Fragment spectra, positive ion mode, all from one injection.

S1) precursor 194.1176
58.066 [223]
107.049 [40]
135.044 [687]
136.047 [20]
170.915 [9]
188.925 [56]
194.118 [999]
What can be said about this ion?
[M]+ of C11H16NO2; best candidate, uncertain: (4-carboxyphenyl)methyl-trimethylazanium, C[N+](C)(C)Cc1ccc(C(=O)O)cc1. Confidence 0.58. Retention 0.5 min.
Structure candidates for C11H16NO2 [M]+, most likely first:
0.58 (4-carboxyphenyl)methyl-trimethylazanium, C[N+](C)(C)Cc1ccc(C(=O)O)cc1
0.06 (3-carboxyphenyl)methyl-trimethylazanium, C[N+](C)(C)Cc1cccc(C(=O)O)c1
0.36 something else
Peak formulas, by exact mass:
58.066: C3H8N+ (C8H8O2 lost)
107.049: C7H7O+ (C4H9NO lost)
135.044: C8H7O2+ (C3H9N lost)
194.118: C11H16NO2+ precursor

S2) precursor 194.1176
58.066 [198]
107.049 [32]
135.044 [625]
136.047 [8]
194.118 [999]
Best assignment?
[M]+ of C11H16NO2; best candidate, uncertain: (4-carboxyphenyl)methyl-trimethylazanium, C[N+](C)(C)Cc1ccc(C(=O)O)cc1. Confidence 0.58. Retention 0.0 min.
Structure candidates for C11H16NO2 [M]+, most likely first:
0.58 (4-carboxyphenyl)methyl-trimethylazanium, C[N+](C)(C)Cc1ccc(C(=O)O)cc1
0.06 (3-carboxyphenyl)methyl-trimethylazanium, C[N+](C)(C)Cc1cccc(C(=O)O)c1
0.36 something else
Peak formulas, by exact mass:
58.066: C3H8N+ (C8H8O2 lost)
107.049: C7H7O+ (C4H9NO lost)
135.044: C8H7O2+ (C3H9N lost)
194.118: C11H16NO2+ precursor

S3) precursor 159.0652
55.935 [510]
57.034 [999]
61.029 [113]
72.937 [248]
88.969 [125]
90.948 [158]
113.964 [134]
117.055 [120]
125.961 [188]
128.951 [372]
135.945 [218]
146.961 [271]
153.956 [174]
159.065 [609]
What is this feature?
Best ion formula, uncertain: C7H11O4+. Retention 0.4 min.

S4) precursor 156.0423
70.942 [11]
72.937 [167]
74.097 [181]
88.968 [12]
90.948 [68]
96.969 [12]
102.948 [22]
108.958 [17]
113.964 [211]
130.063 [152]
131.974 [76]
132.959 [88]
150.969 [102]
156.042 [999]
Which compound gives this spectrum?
Formula: undetermined. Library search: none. Retention 1.6 min.

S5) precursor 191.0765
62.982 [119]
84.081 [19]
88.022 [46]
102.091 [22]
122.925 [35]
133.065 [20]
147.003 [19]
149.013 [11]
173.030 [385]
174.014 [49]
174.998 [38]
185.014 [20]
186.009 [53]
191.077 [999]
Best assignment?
Formula: undetermined. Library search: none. Retention 0.3 min.

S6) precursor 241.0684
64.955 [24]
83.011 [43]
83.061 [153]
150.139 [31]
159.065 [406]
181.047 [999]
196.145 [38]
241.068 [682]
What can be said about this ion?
[M+Na]+ of C9H14O6; best candidate, uncertain: triacetin, CC(=O)OCC(COC(C)=O)OC(C)=O. Confidence 0.69. Retention 0.5 min.
Structure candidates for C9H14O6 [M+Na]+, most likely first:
0.69 triacetin, CC(=O)OCC(COC(C)=O)OC(C)=O
0.31 something else
Peak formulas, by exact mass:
83.011: C2H4NaO2+ (C7H10O4 lost)
159.065: C7H11O4+ (C2H3NaO2 lost)
181.047: C7H10NaO4+ (C2H4O2 lost)
241.068: C9H14NaO6+ precursor

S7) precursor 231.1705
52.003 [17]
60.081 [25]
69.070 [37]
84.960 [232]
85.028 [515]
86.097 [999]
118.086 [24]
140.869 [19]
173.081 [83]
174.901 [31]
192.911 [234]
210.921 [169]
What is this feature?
Best ion formula, uncertain: C11H23N2O3+. Likely class: Carboxylic acids and derivatives. Confidence 0.69. Retention 0.6 min.
Structure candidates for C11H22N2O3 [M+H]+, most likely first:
0.09 Leucylvaline, CC(C)CC(N)C(=O)NC(C(=O)O)C(C)C
0.09 H-Ile-Val-OH, CCC(C)C(N)C(=O)NC(C(=O)O)C(C)C
0.82 something else
Peak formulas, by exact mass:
85.028: C4H5O2+ (C7H18N2O lost)
86.097: C5H12N+ (C6H11NO3 lost)

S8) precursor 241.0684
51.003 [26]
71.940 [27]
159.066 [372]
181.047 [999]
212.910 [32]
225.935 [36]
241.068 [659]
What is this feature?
[M+Na]+ of C9H14O6; best candidate, uncertain: triacetin, CC(=O)OCC(COC(C)=O)OC(C)=O. Confidence 0.55. Retention 0.0 min.
Structure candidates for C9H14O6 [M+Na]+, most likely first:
0.55 triacetin, CC(=O)OCC(COC(C)=O)OC(C)=O
0.06 dimethyl 3-acetyloxypentanedioate, COC(=O)CC(CC(=O)OC)OC(C)=O
0.39 something else
Peak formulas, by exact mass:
159.066: C7H11O4+ (C2H3NaO2 lost)
181.047: C7H10NaO4+ (C2H4O2 lost)
241.068: C9H14NaO6+ precursor

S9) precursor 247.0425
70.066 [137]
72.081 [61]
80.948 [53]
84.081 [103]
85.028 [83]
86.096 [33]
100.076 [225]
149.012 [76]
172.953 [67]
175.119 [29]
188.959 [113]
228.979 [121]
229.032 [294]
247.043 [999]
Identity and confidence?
Mass differences fit H2O to 229.032. By mass alone: 85.028 C4H5O2+. Ranked ion formulas (unconfirmed): C5H15N2O5S2+, score 0.14. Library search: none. Retention 0.3 min.

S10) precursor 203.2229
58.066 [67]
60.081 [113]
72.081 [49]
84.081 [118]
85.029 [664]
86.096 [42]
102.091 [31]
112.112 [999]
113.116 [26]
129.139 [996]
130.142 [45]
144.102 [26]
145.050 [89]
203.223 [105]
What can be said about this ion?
[M+H]+ of C10H26N4: Spermine, NCCCNCCCCNCCCN. Much of the strong signal is not assigned to this ion. Retention 0.4 min.

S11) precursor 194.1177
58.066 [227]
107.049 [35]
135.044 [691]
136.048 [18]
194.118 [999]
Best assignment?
[M]+ of C11H16NO2; best candidate, uncertain: (4-carboxyphenyl)methyl-trimethylazanium, C[N+](C)(C)Cc1ccc(C(=O)O)cc1. Confidence 0.58. Retention 1.6 min.
Structure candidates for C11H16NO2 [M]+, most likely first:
0.58 (4-carboxyphenyl)methyl-trimethylazanium, C[N+](C)(C)Cc1ccc(C(=O)O)cc1
0.06 (3-carboxyphenyl)methyl-trimethylazanium, C[N+](C)(C)Cc1cccc(C(=O)O)c1
0.36 something else
Peak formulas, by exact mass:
58.066: C3H8N+ (C8H8O2 lost)
107.049: C7H7O+ (C4H9NO lost)
135.044: C8H7O2+ (C3H9N lost)
194.118: C11H16NO2+ precursor

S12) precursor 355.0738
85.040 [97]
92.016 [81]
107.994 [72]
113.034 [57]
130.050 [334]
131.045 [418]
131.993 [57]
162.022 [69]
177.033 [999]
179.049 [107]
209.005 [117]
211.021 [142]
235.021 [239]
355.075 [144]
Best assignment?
[M+H]+ of C10H18N4O6S2; probably Cys-Gly disulfide, NC(CSSCC(N)C(=O)NCC(=O)O)C(=O)NCC(=O)O or a near isomer. Likely class: Carboxylic acids and derivatives. Confidence 0.74. Retention 0.3 min.
Structure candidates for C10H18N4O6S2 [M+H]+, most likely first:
0.74 Cys-Gly disulfide, NC(CSSCC(N)C(=O)NCC(=O)O)C(=O)NCC(=O)O
0.26 something else
Peak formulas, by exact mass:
85.040: C3H5N2O+
92.016: C2H6NOS+
113.034: C4H5N2O2+
130.050: C5H8NO3+
131.045: C4H7N2O3+
162.022: C5H8NO3S+ (C5H11N3O3S lost)
177.033: C5H9N2O3S+ (C5H10N2O3S lost)
179.049: C5H11N2O3S+ (C5H8N2O3S lost)
209.005: C5H9N2O3S2+ (C5H10N2O3 lost)
211.021: C5H11N2O3S2+ (C5H8N2O3 lost)
235.021: C7H11N2O3S2+ (C3H8N2O3 lost)
355.075: C10H19N4O6S2+ precursor

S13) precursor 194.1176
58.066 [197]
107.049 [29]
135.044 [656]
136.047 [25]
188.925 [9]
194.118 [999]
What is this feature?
[M]+ of C11H16NO2; best candidate, uncertain: (4-carboxyphenyl)methyl-trimethylazanium, C[N+](C)(C)Cc1ccc(C(=O)O)cc1. Confidence 0.58. Retention 1.1 min.
Structure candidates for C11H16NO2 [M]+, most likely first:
0.58 (4-carboxyphenyl)methyl-trimethylazanium, C[N+](C)(C)Cc1ccc(C(=O)O)cc1
0.06 (3-carboxyphenyl)methyl-trimethylazanium, C[N+](C)(C)Cc1cccc(C(=O)O)c1
0.36 something else
Peak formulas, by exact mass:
58.066: C3H8N+ (C8H8O2 lost)
107.049: C7H7O+ (C4H9NO lost)
135.044: C8H7O2+ (C3H9N lost)
194.118: C11H16NO2+ precursor

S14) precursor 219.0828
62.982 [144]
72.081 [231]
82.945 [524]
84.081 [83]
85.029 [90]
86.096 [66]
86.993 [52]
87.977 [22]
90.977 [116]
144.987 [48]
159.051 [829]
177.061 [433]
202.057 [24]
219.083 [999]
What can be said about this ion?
Formula: undetermined. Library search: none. Retention 0.3 min.

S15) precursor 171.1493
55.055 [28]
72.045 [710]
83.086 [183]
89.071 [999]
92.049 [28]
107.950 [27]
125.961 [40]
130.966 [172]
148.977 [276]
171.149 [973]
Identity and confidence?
Ion C9H19N2O+, likely [M+H]+ of C9H18N2O; structure open. Confidence 0.89. Retention 0.0 min.
Structure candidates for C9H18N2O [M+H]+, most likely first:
0.28 3-Cyclohexyl-1,1-dimethylurea, CN(C)C(=O)NC1CCCCC1
0.72 something else
Peak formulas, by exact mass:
72.045: C3H6NO+ (C6H13N lost)
83.086: C6H11+ (C3H8N2O lost)
89.071: C3H9N2O+ (C6H10 lost)
171.149: C9H19N2O+ precursor

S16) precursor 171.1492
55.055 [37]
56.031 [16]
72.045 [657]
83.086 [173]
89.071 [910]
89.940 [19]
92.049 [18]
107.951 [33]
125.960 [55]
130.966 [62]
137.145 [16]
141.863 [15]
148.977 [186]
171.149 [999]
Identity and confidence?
Ion C9H19N2O+, likely [M+H]+ of C9H18N2O; structure open. Confidence 0.89. Retention 0.5 min.
Structure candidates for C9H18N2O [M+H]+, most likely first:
0.28 3-Cyclohexyl-1,1-dimethylurea, CN(C)C(=O)NC1CCCCC1
0.72 something else
Peak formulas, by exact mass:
55.055: C4H7+ (C5H12N2O lost)
72.045: C3H6NO+ (C6H13N lost)
83.086: C6H11+ (C3H8N2O lost)
89.071: C3H9N2O+ (C6H10 lost)
171.149: C9H19N2O+ precursor

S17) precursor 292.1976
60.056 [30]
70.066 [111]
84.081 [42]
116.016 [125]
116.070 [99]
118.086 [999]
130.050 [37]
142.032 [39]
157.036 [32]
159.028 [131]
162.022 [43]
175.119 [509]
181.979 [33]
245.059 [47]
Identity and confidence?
Best ion formula, uncertain: C11H26N5O4+. Another ion of the same compound would help confirm this. Confidence 0.70. Retention 0.3 min.
Peak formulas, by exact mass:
70.066: C4H8N+
84.081: C5H10N+
116.070: C5H10NO2+ (C6H16N4O2 lost)
118.086: C5H12NO2+ (C6H14N4O2 lost)
159.028: C4H5N3O4+•
175.119: C6H15N4O2+ (C5H11NO2 lost)

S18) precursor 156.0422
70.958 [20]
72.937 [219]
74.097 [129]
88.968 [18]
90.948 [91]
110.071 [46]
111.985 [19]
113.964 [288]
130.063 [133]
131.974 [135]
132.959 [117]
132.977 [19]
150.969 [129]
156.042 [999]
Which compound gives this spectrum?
Likely inorganic or metal-containing ion. A better scan would help confirm this. Confidence 0.78. Retention 0.6 min.

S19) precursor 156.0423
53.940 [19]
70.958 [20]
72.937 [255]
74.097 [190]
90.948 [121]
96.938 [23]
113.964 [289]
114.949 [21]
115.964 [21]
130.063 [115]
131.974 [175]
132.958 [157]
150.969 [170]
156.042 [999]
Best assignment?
Likely inorganic or metal-containing ion. A better scan would help confirm this. Confidence 0.78. Retention 0.0 min.

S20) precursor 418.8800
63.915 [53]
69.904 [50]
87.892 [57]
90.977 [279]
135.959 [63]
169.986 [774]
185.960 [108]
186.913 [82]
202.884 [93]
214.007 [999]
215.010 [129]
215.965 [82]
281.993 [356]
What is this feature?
Likely inorganic or metal-containing ion. Confidence 0.65. Retention 0.2 min.

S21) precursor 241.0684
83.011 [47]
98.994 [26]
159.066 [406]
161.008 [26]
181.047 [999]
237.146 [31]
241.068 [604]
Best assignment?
[M+Na]+ of C9H14O6; best candidate, uncertain: triacetin, CC(=O)OCC(COC(C)=O)OC(C)=O. Confidence 0.69. Retention 1.5 min.
Structure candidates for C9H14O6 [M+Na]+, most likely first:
0.69 triacetin, CC(=O)OCC(COC(C)=O)OC(C)=O
0.31 something else
Peak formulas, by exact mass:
83.011: C2H4NaO2+ (C7H10O4 lost)
159.066: C7H11O4+ (C2H3NaO2 lost)
181.047: C7H10NaO4+ (C2H4O2 lost)
241.068: C9H14NaO6+ precursor

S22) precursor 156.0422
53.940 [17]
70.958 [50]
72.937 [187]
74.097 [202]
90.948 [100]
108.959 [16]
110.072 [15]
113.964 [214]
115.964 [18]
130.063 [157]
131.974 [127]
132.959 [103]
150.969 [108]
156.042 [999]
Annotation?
Likely inorganic or metal-containing ion. A better scan would help confirm this. Confidence 0.78. Retention 1.1 min.

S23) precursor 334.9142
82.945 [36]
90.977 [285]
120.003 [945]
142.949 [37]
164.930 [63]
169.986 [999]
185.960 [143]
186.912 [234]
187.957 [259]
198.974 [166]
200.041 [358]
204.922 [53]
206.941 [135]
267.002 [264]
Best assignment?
Likely inorganic or metal-containing ion. Confidence 0.65. Retention 0.2 min.

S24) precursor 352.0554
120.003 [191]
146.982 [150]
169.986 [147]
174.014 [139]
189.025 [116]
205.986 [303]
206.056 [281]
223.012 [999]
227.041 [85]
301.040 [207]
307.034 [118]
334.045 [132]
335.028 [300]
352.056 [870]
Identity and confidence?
Mass differences fit NH3 to 335.028, H2O to 334.045, CH3NO to 307.034, C5H7NO3 to 223.012. Formula: undetermined. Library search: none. Retention 0.3 min.

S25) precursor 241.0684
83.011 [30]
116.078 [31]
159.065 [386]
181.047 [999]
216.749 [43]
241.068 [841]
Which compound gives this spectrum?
[M+Na]+ of C9H14O6; best candidate, uncertain: triacetin, CC(=O)OCC(COC(C)=O)OC(C)=O. Likely class: Glycerolipids. Confidence 0.69. Retention 1.0 min.
Structure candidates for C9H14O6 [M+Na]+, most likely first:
0.69 triacetin, CC(=O)OCC(COC(C)=O)OC(C)=O
0.31 something else
Peak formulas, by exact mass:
159.065: C7H11O4+ (C2H3NaO2 lost)
181.047: C7H10NaO4+ (C2H4O2 lost)
241.068: C9H14NaO6+ precursor

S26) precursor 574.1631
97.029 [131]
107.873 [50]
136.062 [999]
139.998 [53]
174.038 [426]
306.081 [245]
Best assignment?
By mass alone: 136.062 C5H6N5+, 97.029 C5H5O2+. Formula: undetermined. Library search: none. Retention 0.4 min.

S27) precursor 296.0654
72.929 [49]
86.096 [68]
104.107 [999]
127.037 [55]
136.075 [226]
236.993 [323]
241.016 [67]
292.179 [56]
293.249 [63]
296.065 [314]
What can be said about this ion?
[M+K]+ of C8H20NO6P, probably Glycero-3-phosphocholine, C[N+](C)(C)CCOP(=O)([O-])OCC(O)CO. Confidence 0.84. Retention 0.3 min.
Structure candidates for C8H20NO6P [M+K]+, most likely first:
0.84 Glycero-3-phosphocholine, C[N+](C)(C)CCOP(=O)([O-])OCC(O)CO
0.16 something else
Peak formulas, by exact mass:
86.096: C5H12N+
104.107: C5H14NO+ choline
136.075: C8H10NO+ (H10KO5P lost)
236.993: C5H11KO6P+ (piece *CCOP(=O)([O-])OCC(O)CO)
296.065: C8H20KNO6P+ precursor

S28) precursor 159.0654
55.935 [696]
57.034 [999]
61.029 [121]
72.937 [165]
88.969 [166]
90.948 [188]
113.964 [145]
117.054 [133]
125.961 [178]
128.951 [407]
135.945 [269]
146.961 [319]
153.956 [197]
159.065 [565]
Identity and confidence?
Best ion formula, uncertain: C7H11O4+. Possibly formed in the source. Much of the strong signal is not assigned to this ion. Retention 1.1 min.

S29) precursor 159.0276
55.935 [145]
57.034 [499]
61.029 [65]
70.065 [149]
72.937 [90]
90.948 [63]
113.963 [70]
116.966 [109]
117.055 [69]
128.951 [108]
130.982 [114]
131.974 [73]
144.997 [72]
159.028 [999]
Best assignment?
Likely inorganic or metal-containing ion. A better scan would help confirm this. Confidence 0.78. Retention 0.4 min.

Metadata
Organism or sample type: Mus musculus
Instrument: Q Exactive
Extract: methanol-water (1:1)
Material: gallbladder
Method: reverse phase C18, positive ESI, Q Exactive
Project: ABX 3D Mouse Plates 1-16
